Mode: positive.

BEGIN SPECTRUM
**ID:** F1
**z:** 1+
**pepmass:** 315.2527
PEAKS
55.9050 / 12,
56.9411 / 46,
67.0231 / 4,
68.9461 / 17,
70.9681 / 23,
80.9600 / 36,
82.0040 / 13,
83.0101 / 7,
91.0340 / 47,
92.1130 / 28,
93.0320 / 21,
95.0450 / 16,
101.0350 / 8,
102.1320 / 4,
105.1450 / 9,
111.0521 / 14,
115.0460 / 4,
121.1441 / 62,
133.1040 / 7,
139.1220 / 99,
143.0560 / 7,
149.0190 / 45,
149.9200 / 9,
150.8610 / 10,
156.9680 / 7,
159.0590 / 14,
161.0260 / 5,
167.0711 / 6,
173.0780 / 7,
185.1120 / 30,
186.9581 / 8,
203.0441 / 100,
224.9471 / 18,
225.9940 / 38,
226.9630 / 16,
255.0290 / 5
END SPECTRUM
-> Tentative composition C18H35O4+. This scan alone may not settle the call. Much of the strong signal is not assigned to this ion. Retention time: 25.0 min.

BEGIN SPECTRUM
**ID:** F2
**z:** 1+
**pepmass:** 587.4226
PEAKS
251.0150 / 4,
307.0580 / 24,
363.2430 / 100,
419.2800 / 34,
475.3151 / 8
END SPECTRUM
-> C36H60O4P+; most likely C36H59O4P as [M+H]+. No structure assigned. This scan alone may not settle the call. (p = 0.91). Retention time: 25.0 min.
Ranked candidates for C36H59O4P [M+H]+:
- bis(2,4,6-tritert-butylphenyl) hydrogen phosphate, CC(C)(C)c1cc(C(C)(C)C)c(OP(=O)(O)Oc2c(C(C)(C)C)cc(C(C)(C)C)cc2C(C)(C)C)c(C(C)(C)C)c1 0.10
- bis(2,4-ditert-butylphenyl) octyl phosphate, CCCCCCCCOP(=O)(Oc1ccc(C(C)(C)C)cc1C(C)(C)C)Oc1ccc(C(C)(C)C)cc1C(C)(C)C 0.08
- none of these 0.82

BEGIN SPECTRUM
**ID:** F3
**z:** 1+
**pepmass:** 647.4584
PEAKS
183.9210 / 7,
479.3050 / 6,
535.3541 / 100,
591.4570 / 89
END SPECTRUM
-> Tentative composition C42H64O3P+. This scan alone may not settle the call. Retention time: 25.0 min.

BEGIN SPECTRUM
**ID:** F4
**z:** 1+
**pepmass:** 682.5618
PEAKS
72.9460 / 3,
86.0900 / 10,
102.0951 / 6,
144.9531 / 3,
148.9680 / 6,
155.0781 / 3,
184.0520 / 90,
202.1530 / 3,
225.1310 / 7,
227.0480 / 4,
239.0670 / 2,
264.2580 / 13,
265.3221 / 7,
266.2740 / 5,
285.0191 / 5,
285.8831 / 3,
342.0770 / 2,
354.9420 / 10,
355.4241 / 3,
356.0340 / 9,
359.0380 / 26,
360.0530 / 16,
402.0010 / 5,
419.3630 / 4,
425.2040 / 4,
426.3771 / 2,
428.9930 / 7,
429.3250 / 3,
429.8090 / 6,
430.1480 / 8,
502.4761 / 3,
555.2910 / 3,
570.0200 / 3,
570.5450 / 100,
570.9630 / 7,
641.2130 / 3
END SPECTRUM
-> A weak lead: HexCer 34:1;O2, C40H77NO8, [M+H-H2O]+. (p = 0.57). Retention time: 25.0 min.
Peak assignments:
- 184.0520 = C12H8O2+•
- 570.5450 = C35H72NO4+ loss of C5H4O3

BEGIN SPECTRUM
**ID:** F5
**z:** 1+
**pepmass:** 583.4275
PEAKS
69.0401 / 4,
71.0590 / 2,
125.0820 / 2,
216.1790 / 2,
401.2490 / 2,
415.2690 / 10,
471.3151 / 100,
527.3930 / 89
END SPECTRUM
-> Tentative composition C37H60O3P+. This scan alone may not settle the call. Much of the strong signal is not assigned to this ion. Retention time: 25.0 min.

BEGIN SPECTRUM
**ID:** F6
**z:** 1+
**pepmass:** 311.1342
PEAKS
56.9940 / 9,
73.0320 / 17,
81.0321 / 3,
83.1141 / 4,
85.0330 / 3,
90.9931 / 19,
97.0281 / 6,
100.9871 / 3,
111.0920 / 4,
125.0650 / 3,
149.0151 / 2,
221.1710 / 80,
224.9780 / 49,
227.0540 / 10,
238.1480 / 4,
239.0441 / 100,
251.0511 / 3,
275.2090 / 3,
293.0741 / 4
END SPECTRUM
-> Likely siloxane background ion. This scan alone may not settle the call. (p = 0.93). Retention time: 25.0 min.

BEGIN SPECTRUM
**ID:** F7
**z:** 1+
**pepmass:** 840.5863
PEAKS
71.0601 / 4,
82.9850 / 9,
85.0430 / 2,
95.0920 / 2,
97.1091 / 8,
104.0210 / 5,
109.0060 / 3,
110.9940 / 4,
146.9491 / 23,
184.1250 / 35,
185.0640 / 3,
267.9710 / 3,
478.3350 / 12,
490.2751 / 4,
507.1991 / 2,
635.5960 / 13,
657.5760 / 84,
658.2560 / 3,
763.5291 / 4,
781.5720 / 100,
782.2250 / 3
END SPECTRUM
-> Probably PC O-40:7, C48H84NO7P, as [M+Na]+. This scan alone may not settle the call. (p = 0.74). Retention time: 25.0 min.
Peak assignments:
- 635.5960 = C41H79O4+
- 657.5760 = C41H78NaO4+ loss of C7H6NO3P

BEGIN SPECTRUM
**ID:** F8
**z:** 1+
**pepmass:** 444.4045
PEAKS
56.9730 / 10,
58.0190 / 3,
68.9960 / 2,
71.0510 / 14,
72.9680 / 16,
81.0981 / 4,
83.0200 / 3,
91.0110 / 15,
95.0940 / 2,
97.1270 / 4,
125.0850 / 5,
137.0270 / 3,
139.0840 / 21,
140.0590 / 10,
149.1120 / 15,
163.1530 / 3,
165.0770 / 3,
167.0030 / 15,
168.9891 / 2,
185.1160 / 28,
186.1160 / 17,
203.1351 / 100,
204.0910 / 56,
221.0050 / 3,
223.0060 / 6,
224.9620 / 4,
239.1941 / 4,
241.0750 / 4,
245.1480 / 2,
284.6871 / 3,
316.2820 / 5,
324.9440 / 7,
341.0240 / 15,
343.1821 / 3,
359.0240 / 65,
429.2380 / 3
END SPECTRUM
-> Tentative composition C26H54NO4+. Much of the strong signal is not assigned to this ion. Retention time: 25.0 min.

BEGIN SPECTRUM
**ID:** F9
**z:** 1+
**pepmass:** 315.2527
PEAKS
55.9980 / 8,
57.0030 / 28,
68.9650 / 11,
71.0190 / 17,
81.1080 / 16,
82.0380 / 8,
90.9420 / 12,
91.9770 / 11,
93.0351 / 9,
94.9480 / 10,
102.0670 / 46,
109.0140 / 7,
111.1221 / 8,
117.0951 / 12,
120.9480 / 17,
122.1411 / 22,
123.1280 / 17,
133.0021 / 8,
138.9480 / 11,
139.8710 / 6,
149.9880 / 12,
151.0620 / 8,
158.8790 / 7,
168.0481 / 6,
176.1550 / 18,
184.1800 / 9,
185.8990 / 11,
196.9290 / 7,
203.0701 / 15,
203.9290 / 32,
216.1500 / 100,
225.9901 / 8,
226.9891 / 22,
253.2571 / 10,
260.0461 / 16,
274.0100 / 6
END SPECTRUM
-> Tentative composition C18H35O4+. Much of the strong signal is not assigned to this ion. Retention time: 25.1 min.

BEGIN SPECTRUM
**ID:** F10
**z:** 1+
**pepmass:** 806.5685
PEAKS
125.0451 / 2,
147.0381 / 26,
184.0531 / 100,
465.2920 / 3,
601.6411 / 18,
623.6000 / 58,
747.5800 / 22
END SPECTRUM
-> Tentative composition C46H81NO8P+. Retention time: 25.0 min.

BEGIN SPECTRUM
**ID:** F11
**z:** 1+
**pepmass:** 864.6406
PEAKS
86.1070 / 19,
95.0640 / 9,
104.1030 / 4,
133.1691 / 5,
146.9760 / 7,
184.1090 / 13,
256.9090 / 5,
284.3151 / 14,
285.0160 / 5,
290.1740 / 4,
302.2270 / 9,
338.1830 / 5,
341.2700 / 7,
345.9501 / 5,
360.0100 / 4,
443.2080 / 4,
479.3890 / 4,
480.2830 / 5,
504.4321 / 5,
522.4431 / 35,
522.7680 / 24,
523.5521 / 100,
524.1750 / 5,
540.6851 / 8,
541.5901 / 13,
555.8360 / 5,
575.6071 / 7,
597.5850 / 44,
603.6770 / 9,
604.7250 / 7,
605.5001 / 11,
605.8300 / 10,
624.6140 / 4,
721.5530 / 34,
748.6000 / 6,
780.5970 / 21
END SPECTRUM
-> Tentative composition C46H90NO13+. This scan alone may not settle the call. Retention time: 25.0 min.

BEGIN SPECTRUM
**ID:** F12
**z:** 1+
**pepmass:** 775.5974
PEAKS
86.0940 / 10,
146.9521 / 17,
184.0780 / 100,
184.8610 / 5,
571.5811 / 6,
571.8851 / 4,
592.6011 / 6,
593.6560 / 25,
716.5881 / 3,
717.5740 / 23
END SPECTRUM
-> Tentative composition C42H84N2O8P+. Much of the strong signal is not assigned to this ion. Retention time: 25.0 min.

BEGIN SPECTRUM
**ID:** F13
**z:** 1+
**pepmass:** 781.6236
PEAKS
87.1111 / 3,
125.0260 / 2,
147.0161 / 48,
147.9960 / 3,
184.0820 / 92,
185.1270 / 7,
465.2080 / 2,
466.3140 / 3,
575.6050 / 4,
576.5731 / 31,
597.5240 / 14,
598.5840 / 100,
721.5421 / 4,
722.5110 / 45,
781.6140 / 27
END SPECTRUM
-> Tentative composition C45H86N2O6P+. This scan alone may not settle the call. Retention time: 25.0 min.

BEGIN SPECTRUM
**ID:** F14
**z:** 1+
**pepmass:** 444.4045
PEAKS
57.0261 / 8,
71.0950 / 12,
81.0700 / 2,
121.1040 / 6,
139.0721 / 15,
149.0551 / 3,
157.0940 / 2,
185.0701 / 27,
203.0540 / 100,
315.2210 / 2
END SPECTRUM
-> Composition C26H54NO4+; not identified further. This scan alone may not settle the call. Much of the strong signal is not assigned to this ion. Retention time: 25.0 min.

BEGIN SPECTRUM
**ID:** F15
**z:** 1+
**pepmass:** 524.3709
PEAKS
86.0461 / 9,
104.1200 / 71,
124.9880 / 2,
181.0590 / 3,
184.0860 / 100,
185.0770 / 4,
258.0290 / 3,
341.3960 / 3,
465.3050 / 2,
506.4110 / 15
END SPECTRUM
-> Tentative composition C26H55NO7P+. This scan alone may not settle the call. (p = 0.89). Retention time: 25.0 min.

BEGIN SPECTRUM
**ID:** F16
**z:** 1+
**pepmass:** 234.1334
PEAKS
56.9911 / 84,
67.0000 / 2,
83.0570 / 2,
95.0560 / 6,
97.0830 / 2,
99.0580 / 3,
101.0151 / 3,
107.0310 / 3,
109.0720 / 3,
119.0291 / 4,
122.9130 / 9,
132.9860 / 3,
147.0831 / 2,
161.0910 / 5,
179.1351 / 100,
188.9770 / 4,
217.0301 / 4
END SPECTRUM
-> Tentative composition C10H20NO5+. This scan alone may not settle the call. Much of the strong signal is not assigned to this ion. Retention time: 25.0 min.

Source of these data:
Organism or sample type: Homo sapiens
MS platform: Orbitrap Eclipse
Study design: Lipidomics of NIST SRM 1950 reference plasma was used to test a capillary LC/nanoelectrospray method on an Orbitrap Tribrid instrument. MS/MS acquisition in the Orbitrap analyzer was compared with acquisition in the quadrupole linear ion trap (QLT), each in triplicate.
Method: MS/MS in quadrupole linear ion trap
Material: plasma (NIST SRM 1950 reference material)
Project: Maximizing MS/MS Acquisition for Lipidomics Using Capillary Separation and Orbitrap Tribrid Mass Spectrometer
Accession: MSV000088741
